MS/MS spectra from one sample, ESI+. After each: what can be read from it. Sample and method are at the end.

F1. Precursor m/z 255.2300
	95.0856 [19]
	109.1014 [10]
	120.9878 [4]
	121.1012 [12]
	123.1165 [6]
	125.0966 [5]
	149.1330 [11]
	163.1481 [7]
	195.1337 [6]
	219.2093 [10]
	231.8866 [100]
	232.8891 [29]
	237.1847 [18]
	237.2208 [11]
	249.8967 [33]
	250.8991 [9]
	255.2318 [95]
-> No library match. No formula scored well. Losses from the precursor: H2O to 237.2208. Low-mass fragments fit 123.1165 C9H15+, 95.0856 C7H11+. RT = 89 s

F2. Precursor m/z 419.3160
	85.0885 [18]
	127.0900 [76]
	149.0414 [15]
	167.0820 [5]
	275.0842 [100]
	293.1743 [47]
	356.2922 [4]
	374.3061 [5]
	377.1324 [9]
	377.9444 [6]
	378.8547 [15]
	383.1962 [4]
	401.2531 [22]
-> Ion formula probably C26H43O4+. This scan alone may not settle the call. Some main peaks are unassigned, so the spectrum may be mixed. RT = 95 s

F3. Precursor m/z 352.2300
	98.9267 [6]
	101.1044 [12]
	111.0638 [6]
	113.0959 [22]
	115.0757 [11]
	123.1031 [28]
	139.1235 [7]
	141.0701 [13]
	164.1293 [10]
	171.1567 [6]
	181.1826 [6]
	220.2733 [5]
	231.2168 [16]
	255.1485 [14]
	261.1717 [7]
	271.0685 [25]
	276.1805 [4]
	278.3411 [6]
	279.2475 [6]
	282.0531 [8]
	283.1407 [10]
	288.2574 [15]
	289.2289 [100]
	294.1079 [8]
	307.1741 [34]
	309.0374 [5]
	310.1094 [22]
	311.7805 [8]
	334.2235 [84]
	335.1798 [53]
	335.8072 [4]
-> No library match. No formula scored well. Low-mass fragments fit 141.0701 C11H9+, 139.1235 C8H15N2+, 115.0757 C6H11O2+. RT = 155 s

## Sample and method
Species: Mus musculus
Instrument: LTQ Orbitrap Velos
Time: 4 days
Method: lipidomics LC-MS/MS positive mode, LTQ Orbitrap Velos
Material: lung
Study: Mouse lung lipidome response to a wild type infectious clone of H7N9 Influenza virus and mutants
Keywords: omics, lipidomics, H7N9
